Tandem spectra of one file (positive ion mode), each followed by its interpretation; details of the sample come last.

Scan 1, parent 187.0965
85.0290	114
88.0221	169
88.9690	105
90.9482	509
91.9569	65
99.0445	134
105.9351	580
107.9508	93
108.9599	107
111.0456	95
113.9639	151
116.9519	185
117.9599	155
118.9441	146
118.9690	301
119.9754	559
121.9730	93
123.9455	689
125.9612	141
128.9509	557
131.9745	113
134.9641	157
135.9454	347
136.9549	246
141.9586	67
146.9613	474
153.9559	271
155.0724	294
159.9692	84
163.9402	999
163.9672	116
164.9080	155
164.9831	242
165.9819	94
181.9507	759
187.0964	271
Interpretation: Likely inorganic or metal-containing ion. Retention time: 0.2 min.

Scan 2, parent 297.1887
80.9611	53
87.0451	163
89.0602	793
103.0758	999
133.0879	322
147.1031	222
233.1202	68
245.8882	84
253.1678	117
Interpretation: Likely formula C13H28O7 ([M+H]+, ion C13H29O7+). A better scan would help confirm this. Retention time: 0.2 min.
Chance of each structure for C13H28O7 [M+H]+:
hexaethylene glycol monomethyl ether, COCCOCCOCCOCCOCCOCCO 0.40
not listed 0.60
Peak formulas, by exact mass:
253.1678 C11H25O6+
147.1031 C7H15O3+
103.0758 C5H11O2+
89.0602 C4H9O2+
87.0451 C4H7O2+

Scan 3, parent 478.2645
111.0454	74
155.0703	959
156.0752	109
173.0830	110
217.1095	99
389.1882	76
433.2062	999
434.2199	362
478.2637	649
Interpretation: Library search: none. Candidate ion formulas, none certain: C22H40NO10+ (score 0.23, explains 92%). Neutral losses: C2H7N to 433.2062. Retention time: 0.2 min.

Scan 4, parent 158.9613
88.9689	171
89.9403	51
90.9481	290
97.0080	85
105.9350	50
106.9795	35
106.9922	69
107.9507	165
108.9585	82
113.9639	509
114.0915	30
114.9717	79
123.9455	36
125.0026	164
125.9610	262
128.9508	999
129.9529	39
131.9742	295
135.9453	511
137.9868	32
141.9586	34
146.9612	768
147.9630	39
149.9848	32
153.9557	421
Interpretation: Likely inorganic or metal-containing ion. Retention time: 0.2 min.

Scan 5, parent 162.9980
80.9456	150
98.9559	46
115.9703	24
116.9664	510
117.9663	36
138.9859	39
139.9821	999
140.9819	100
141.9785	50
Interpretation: Likely inorganic or metal-containing ion. Retention time: 0.2 min.

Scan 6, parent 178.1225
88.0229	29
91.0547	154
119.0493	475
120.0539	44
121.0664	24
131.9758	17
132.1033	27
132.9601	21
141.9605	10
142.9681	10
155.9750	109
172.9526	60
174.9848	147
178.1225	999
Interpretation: Ion formula probably C11H16NO+. Retention time: 0.2 min.
Peak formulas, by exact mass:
178.1225 precursor
121.0664 C8H9O+
119.0493 C8H7O+
91.0547 C7H7+

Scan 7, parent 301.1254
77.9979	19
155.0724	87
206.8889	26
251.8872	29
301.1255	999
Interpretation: Ion formula probably C12H22NaO7+. A better scan would help confirm this. Retention time: 0.2 min.

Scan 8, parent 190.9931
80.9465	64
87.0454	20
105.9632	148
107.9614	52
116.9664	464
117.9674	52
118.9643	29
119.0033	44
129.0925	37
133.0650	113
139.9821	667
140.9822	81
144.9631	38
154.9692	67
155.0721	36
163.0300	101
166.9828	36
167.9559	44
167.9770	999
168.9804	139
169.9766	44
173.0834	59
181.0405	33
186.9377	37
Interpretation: Likely inorganic or metal-containing ion. Retention time: 0.2 min.

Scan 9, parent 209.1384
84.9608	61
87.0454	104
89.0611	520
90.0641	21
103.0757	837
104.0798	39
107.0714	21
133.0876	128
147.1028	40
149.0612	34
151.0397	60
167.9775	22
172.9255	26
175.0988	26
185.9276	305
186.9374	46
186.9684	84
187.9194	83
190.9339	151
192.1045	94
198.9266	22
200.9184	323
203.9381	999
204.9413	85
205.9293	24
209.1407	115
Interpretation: Ion formula C9H21O5+; adduct and structure open. Retention time: 0.3 min.

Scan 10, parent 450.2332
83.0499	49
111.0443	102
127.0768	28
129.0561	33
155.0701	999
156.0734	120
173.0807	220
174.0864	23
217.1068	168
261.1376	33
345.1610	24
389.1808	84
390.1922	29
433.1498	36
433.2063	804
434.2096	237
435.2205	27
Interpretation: Likely 1,4,7,14,17,20-hexaoxacyclohexacosane-8,13,21,26-tetrone, O=C1CCCCC(=O)OCCOCCOC(=O)CCCCC(=O)OCCOCCO1 (C20H32O10, [M+NH4]+). Retention time: 0.3 min.
Chance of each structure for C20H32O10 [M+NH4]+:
1,4,7,14,17,20-hexaoxacyclohexacosane-8,13,21,26-tetrone, O=C1CCCCC(=O)OCCOCCOC(=O)CCCCC(=O)OCCOCCO1 0.74
not listed 0.26
Peak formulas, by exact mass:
433.2063 C20H33O10+
389.1808 C18H29O9+
217.1068 C10H17O5+
173.0807 C8H13O4+
111.0443 C6H7O2+
83.0499 C5H7O+

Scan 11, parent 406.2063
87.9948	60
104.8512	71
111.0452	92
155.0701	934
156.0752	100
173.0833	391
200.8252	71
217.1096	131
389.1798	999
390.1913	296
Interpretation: Tentatively 1,4,7,14,17-pentaoxacyclotricosane-8,13,18,23-tetrone, O=C1CCCCC(=O)OCCOC(=O)CCCCC(=O)OCCOCCO1 or a related isomer (C18H28O9, [M+NH4]+). Likely class: Carboxylic acids and derivatives. Retention time: 0.3 min.
Chance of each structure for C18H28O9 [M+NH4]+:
1,4,7,14,17-pentaoxacyclotricosane-8,13,18,23-tetrone, O=C1CCCCC(=O)OCCOC(=O)CCCCC(=O)OCCOCCO1 0.38
not listed 0.62
Peak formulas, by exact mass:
389.1798 C18H29O9+
217.1096 C10H17O5+
173.0833 C8H13O4+
111.0452 C6H7O2+

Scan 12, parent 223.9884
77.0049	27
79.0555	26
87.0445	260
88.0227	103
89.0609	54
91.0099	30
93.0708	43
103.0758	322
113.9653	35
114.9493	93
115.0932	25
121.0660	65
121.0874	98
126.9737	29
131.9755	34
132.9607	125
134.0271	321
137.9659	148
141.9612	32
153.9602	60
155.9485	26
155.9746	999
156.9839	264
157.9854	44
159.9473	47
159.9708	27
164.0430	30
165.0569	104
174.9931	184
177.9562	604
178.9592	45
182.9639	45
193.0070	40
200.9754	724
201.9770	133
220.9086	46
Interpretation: Likely inorganic or metal-containing ion. Retention time: 0.3 min.

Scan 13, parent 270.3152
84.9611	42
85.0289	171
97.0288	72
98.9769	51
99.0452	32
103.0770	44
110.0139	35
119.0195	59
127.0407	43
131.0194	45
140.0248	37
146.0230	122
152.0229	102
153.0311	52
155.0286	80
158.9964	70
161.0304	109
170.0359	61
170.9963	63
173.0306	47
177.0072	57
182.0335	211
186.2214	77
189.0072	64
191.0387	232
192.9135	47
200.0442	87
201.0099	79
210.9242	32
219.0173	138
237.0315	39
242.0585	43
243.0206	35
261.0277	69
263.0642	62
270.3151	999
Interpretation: Ion formula probably C18H40N+. A better scan would help confirm this. Much of the strong signal is not assigned to this ion. Retention time: 0.3 min.

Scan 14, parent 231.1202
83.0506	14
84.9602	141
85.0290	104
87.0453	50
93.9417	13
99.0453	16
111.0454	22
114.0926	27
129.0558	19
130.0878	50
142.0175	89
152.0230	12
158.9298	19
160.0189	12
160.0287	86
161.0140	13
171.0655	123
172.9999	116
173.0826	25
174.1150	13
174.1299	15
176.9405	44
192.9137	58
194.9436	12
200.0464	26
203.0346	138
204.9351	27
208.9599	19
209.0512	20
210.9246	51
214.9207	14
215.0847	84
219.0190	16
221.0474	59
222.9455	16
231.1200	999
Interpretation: Ion formula probably C9H20NaO5+. A better scan would help confirm this. Retention time: 0.3 min.

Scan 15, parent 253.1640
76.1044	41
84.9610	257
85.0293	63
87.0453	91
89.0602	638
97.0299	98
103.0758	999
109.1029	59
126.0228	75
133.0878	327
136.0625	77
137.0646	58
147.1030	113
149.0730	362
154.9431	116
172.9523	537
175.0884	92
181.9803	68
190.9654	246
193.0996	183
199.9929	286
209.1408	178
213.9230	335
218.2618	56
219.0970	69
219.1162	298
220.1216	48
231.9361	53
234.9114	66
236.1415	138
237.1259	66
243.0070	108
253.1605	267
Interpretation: Tentatively 2,5,8,11,14-Pentaoxahexadecan-16-ol, COCCOCCOCCOCCOCCO or a related isomer (C11H24O6, [M+H]+). Much of the strong signal is not assigned to this ion. Retention time: 0.3 min.

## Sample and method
Source: Homo sapiens
Mass spectrometer: Q Exactive
Study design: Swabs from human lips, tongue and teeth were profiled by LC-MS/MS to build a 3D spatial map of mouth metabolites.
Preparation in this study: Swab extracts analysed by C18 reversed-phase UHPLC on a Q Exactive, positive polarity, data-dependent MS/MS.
Method: C18 RP-UHPLC, Q Exactive, positive mode
Material: mouth swab
Title: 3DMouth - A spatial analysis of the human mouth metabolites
